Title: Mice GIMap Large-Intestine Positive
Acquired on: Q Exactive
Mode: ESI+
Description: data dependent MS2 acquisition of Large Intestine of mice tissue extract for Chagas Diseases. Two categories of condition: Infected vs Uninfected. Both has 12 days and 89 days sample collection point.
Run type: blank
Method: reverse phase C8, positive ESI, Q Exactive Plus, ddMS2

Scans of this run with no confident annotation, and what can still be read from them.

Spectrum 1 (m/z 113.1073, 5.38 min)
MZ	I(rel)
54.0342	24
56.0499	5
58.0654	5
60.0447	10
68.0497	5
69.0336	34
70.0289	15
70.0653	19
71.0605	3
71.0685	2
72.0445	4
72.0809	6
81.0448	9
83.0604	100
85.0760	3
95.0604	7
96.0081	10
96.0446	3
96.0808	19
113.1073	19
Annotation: C6H13N2+; most likely C6H12N2 as [M+H]+. No structure assigned.
Assigned peaks: 54.0342 C3H4N+ loss of C3H9N; 56.0499 C3H6N+ loss of C3H7N; 58.0654 C3H8N+ loss of C3H5N; 68.0497 C4H6N+ loss of C2H7N; 70.0653 C4H8N+ loss of C2H5N; 72.0809 C4H10N+ loss of C2H3N; 83.0604 C4H7N2+ loss of C2H6; 96.0808 C6H10N+ loss of NH3; 113.1073 C6H13N2+ (precursor)

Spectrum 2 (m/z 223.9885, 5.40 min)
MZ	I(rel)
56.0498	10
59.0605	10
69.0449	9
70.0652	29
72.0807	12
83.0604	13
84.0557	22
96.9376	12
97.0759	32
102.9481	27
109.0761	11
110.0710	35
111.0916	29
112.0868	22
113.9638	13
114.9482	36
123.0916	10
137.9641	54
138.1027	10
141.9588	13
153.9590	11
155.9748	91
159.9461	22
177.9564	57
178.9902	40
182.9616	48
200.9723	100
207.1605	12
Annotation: Likely inorganic or metal-containing ion. This scan alone may not settle the call.

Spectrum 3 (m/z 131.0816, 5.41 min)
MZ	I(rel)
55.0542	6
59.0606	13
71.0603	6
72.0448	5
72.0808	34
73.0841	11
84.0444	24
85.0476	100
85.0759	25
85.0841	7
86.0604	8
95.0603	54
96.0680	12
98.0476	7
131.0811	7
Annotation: C5H11N2O2+; most likely C5H10N2O2 as [M+H]+. No structure assigned.
Assigned peaks: 55.0542 C4H7+ loss of CH4N2O2; 59.0606 C2H7N2+ loss of C3H4O2; 71.0603 C3H7N2+ loss of C2H4O2; 72.0448 C3H6NO+ loss of C2H5NO; 72.0808 C4H10N+ loss of CHNO2; 84.0444 C4H6NO+ loss of CH5NO; 85.0759 C4H9N2+ loss of CH2O2; 86.0604 C4H8NO+ loss of CH3NO; 95.0603 C5H7N2+ loss of 2 H2O; 131.0811 C5H11N2O2+ (precursor)

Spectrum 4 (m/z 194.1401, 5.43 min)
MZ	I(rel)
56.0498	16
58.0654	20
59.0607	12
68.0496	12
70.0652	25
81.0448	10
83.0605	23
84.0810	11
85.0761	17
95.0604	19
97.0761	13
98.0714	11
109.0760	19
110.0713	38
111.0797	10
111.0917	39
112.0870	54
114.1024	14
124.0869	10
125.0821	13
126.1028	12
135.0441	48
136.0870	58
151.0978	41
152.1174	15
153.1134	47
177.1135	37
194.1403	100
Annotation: Best ion formula, uncertain: C9H16N5+.
Assigned peaks: 56.0498 C3H6N+; 58.0654 C3H8N+; 59.0607 C2H7N2+; 68.0496 C4H6N+; 70.0652 C4H8N+; 81.0448 C4H5N2+; 83.0605 C4H7N2+; 84.0810 C5H10N+; 85.0761 C4H9N2+; 95.0604 C5H7N2+ loss of C4H9N3; 97.0761 C5H9N2+ loss of C4H7N3; 98.0714 C4H8N3+ loss of C5H8N2; 109.0760 C6H9N2+ loss of C3H7N3; 110.0713 C5H8N3+ loss of C4H8N2; 111.0917 C6H11N2+ loss of C3H5N3; 112.0870 C5H10N3+ loss of C4H6N2; 114.1024 C5H12N3+ loss of C4H4N2; 124.0869 C6H10N3+ loss of C3H6N2; 125.0821 C5H9N4+ loss of C4H7N; 126.1028 C6H12N3+ loss of C3H4N2; 136.0870 C7H10N3+ loss of C2H6N2; 151.0978 C7H11N4+ loss of C2H5N; 152.1174 C8H14N3+ loss of CH2N2; 153.1134 C7H13N4+ loss of C2H3N; 194.1403 C9H16N5+ (precursor)

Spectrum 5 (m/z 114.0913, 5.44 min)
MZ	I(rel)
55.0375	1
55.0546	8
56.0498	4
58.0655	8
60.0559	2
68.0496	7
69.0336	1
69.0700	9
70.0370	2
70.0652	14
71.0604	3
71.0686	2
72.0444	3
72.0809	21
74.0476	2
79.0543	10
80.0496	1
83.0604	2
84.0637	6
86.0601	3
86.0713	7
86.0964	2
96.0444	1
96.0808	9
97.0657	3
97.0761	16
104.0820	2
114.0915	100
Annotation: [M+H]+ of C6H11NO; best candidate, uncertain: Caprolactam, OC1=NCCCCC1.
Assigned peaks: 55.0546 C4H7+ loss of C2H5NO; 56.0498 C3H6N+ loss of C3H6O; 58.0655 C3H8N+ loss of C3H4O; 68.0496 C4H6N+ loss of C2H6O; 69.0336 C4H5O+ loss of C2H7N; 69.0700 C5H9+ loss of CH3NO; 70.0652 C4H8N+ loss of C2H4O; 72.0444 C3H6NO+ loss of C3H6; 72.0809 C4H10N+ loss of C2H2O; 79.0543 C6H7+ loss of H2O + NH3; 80.0496 C5H6N+ loss of CH6O; 86.0601 C4H8NO+ loss of C2H4; 86.0964 C5H12N+ loss of CO; 96.0808 C6H10N+ loss of H2O; 97.0657 C6H9O+ loss of NH3; 114.0915 C6H12NO+ (precursor)
Chance of each structure for C6H11NO [M+H]+: Caprolactam, OC1=NCCCCC1 (0.69); 3-iminohexan-2-one, CCCC(=N)C(C)=O (0.05); not listed (0.26)

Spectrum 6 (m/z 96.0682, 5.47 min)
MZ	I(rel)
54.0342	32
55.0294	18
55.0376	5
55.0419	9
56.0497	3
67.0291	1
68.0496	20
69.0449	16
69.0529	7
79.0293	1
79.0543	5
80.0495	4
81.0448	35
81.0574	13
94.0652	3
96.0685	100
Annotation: By mass alone: 81.0448 C4H5N2+, 80.0495 C5H6N+, 69.0449 C3H5N2+, 68.0496 C4H6N+, 56.0497 C3H6N+, 55.0294 C2H3N2+, 54.0342 C3H4N+. No formula scored well. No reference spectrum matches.

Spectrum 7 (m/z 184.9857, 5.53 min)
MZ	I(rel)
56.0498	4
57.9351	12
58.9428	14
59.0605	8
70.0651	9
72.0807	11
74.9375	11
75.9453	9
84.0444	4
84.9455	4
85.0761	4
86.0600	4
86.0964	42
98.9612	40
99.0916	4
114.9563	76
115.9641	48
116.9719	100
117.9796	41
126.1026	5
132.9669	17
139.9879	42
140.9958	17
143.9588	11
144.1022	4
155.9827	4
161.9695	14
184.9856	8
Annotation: Likely inorganic or metal-containing ion.

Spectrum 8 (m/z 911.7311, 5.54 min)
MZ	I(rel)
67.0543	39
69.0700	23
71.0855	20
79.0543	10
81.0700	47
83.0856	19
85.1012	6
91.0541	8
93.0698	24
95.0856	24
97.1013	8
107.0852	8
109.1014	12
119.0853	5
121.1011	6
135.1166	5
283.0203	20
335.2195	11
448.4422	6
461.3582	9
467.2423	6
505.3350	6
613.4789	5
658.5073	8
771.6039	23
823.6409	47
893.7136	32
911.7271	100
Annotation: Best ion formula, uncertain: C55H100NaO8+.
Assigned peaks: 67.0543 C5H7+; 69.0700 C5H9+; 71.0855 C5H11+; 79.0543 C6H7+; 81.0700 C6H9+; 83.0856 C6H11+; 85.1012 C6H13+; 91.0541 C7H7+; 93.0698 C7H9+; 95.0856 C7H11+; 97.1013 C7H13+; 107.0852 C8H11+; 109.1014 C8H13+; 119.0853 C9H11+; 121.1011 C9H13+; 135.1166 C10H15+; 335.2195 C18H32NaO4+; 613.4789 C37H66NaO5+; 823.6409 C50H88NaO7+ loss of C5H12O; 911.7271 C55H100NaO8+ (precursor)

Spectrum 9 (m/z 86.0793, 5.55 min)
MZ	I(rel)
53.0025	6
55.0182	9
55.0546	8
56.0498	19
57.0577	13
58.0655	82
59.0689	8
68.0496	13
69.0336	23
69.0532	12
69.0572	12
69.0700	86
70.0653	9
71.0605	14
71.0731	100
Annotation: Best ion formula, uncertain: C4H9N2+. The selected precursor is its M+1 isotope peak.

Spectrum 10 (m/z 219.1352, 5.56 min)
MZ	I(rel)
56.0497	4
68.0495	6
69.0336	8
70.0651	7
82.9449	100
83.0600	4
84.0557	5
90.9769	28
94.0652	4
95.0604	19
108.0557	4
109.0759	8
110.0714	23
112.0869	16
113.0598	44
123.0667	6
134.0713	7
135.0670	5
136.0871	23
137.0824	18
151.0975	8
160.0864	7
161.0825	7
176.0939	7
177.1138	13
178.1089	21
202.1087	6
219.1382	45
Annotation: Best ion formula, uncertain: C10H15N6+. This scan alone may not settle the call.

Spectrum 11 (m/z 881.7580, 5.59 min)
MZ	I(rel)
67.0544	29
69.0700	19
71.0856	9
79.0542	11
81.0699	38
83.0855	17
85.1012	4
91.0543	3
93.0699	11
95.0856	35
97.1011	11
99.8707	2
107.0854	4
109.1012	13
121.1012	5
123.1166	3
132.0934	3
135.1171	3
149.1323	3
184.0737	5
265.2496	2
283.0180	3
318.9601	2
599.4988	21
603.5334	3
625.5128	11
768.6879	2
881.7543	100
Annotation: C55H102NaO6+; most likely C55H102O6 as [M+Na]+. No structure assigned. Likely class: Glycerolipids. This scan alone may not settle the call.
Assigned peaks: 67.0544 C5H7+; 69.0700 C5H9+; 71.0856 C5H11+; 79.0542 C6H7+; 81.0699 C6H9+; 83.0855 C6H11+; 85.1012 C6H13+; 91.0543 C7H7+; 93.0699 C7H9+; 95.0856 C7H11+; 97.1011 C7H13+; 107.0854 C8H11+; 109.1012 C8H13+; 121.1012 C9H13+; 123.1166 C9H15+; 135.1171 C10H15+; 149.1323 C11H17+; 184.0737 C9H12O4+•; 265.2496 C16H34NaO+; 881.7543 C55H102NaO6+ (precursor)

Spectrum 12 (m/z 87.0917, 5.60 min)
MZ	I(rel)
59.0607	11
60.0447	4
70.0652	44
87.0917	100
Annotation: [M+H]+ of C4H10N2; best candidate, uncertain: Piperazine, C1CNCCN1.
Assigned peaks: 59.0607 C2H7N2+ loss of C2H4; 70.0652 C4H8N+ loss of NH3; 87.0917 C4H11N2+ (precursor)
Chance of each structure for C4H10N2 [M+H]+: Piperazine, C1CNCCN1 (0.56); pyrrolidin-3-amine, NC1CCNC1 (0.04); not listed (0.40)

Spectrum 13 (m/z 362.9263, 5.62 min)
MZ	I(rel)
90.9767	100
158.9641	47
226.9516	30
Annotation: Likely inorganic or metal-containing ion.

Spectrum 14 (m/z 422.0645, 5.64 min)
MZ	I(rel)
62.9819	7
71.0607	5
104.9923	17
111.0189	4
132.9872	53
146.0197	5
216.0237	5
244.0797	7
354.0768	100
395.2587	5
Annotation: Tentative formulas, best first: C13H22NNaO9PS+, score 0.11. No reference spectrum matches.

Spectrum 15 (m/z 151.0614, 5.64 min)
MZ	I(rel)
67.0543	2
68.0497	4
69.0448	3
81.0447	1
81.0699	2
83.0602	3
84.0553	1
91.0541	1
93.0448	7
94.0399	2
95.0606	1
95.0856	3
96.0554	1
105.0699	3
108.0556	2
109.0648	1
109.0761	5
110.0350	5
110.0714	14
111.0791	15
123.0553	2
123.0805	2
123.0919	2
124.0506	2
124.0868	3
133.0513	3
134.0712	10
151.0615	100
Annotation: Best ion formula, uncertain: C6H7N4O+.

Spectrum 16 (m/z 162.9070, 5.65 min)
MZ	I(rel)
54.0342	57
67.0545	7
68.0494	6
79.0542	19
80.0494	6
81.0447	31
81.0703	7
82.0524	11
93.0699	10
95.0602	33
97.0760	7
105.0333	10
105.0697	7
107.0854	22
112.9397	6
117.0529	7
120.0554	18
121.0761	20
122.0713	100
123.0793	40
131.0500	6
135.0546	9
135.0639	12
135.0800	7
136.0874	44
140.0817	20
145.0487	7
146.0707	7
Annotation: No formula scored well. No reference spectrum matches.

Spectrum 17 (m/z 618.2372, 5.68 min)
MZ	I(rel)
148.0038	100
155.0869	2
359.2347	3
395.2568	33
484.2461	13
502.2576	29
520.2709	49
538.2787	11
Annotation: Tentatively 3-Sulfocholyltaurine, CC(CCC(=O)NCCS(=O)(=O)O)C1CCC2C3C(O)CC4CC(OS(=O)(=O)O)CCC4(C)C3CC(O)C12C or a related isomer (C26H45NO10S2, [M+Na]+). Likely class: Steroids and steroid derivatives.
Assigned peaks: 520.2709 C26H43NNaO6S+ loss of H2O4S
Chance of each structure for C26H45NO10S2 [M+Na]+: 3-Sulfocholyltaurine, CC(CCC(=O)NCCS(=O)(=O)O)C1CCC2C3C(O)CC4CC(OS(=O)(=O)O)CCC4(C)C3CC(O)C12C (0.11); CC(CCC(=O)NCCS(=O)(=O)O)C1CCC2C3C(OS(=O)(=O)O)CC4CC(O)CCC4(C)C3CC(O)C12C (0.09); CC(CCC(=O)NCCS(=O)(=O)O)C1CCC2C3C(OS(=O)(=O)O)C(O)C4CC(O)CCC4(C)C3CCC12C (0.07); not listed (0.73)

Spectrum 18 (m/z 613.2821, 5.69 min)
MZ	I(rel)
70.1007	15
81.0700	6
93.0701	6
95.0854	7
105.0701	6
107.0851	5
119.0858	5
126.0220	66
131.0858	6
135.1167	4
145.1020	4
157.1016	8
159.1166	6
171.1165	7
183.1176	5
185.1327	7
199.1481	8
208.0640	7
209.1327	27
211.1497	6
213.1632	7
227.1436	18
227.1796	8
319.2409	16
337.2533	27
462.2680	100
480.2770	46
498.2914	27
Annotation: Composition C26H49N2O10S2+; not identified further. Likely class: Steroids and steroid derivatives.
Assigned peaks: 81.0700 C6H9+; 93.0701 C7H9+; 95.0854 C7H11+; 105.0701 C8H9+; 107.0851 C8H11+; 119.0858 C9H11+; 126.0220 C2H8NO3S+; 131.0858 C10H11+; 145.1020 C11H13+; 157.1016 C12H13+; 159.1166 C12H15+; 171.1165 C13H15+; 183.1176 C14H15+; 185.1327 C14H17+; 199.1481 C15H19+; 208.0640 C7H14NO4S+; 213.1632 C16H21+; 227.1436 C16H19O+; 227.1796 C17H23+; 319.2409 C16H35N2O2S+; 337.2533 C24H33O+; 498.2914 C23H48NO6S2+

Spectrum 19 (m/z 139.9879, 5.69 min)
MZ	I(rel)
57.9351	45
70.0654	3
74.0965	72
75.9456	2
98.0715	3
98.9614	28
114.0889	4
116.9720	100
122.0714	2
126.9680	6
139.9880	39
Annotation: Likely inorganic or metal-containing ion. This scan alone may not settle the call.
